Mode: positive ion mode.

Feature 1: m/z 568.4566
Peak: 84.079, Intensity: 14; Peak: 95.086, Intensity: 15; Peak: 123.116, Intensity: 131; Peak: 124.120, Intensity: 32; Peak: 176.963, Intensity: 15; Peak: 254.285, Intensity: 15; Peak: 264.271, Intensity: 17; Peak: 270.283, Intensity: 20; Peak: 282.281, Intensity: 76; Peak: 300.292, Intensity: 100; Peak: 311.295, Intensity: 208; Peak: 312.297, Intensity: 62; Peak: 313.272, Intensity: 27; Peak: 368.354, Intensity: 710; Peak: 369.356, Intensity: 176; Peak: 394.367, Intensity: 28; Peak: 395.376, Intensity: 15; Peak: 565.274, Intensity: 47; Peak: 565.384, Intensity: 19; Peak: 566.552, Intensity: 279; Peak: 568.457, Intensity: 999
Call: Ion C33H62NO6+, likely [M+H]+ of C33H61NO6; structure open. It comes off at 574 s.
Candidates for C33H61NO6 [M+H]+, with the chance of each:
- CCCCCCCCCCCCCCCCCC(=O)OCCN1C(C)(C)CC(OC(=O)CCC(=O)O)CC1(C)C (in silico): 21%
- other: 79%
Peaks:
- 123.116 = C9H15+
- 282.281 = C18H36NO+
- 300.292 = C18H38NO2+
- 311.295 = C20H39O2+
- 368.354 = C23H46NO2+
- 568.457 = precursor

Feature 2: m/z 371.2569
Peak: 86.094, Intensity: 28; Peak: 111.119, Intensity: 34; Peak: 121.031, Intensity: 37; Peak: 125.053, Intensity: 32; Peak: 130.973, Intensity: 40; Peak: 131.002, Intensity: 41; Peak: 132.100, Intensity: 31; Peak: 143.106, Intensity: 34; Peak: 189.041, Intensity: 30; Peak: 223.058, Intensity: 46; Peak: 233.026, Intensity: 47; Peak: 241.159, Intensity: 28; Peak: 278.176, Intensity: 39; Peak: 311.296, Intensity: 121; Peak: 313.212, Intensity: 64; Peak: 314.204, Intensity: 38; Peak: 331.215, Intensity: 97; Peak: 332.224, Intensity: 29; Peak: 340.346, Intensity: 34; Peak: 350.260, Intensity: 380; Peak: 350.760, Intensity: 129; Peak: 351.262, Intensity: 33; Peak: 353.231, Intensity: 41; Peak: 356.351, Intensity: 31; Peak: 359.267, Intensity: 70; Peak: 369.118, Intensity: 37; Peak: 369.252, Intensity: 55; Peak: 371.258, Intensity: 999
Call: Best ion formula, uncertain: C22H36NaO3+. Another ion of the same compound would help confirm this. It comes off at 575 s.

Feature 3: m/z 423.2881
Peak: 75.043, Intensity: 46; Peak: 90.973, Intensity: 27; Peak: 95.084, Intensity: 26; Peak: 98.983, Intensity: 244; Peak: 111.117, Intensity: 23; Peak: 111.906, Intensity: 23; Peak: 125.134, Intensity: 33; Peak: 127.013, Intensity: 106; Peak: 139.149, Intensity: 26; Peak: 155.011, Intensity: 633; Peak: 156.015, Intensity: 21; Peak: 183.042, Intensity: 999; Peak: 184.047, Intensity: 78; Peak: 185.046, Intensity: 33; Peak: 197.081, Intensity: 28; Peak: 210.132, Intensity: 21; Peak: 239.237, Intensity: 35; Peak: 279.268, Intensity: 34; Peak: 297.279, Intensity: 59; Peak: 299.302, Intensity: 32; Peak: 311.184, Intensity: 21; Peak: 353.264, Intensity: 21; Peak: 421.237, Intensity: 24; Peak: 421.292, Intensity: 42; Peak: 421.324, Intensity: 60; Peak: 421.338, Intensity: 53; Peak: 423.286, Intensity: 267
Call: Best ion formula, uncertain: C21H44O6P+. A better scan would help confirm this. It comes off at 574 s.
Peaks:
- 155.011 = C3H8O5P+
- 183.042 = C5H12O5P+
- 297.279 = C19H37O2+ (C2H7O4P lost)
- 423.286 = precursor

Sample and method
Species: Mus musculus
MS platform: maXis
Study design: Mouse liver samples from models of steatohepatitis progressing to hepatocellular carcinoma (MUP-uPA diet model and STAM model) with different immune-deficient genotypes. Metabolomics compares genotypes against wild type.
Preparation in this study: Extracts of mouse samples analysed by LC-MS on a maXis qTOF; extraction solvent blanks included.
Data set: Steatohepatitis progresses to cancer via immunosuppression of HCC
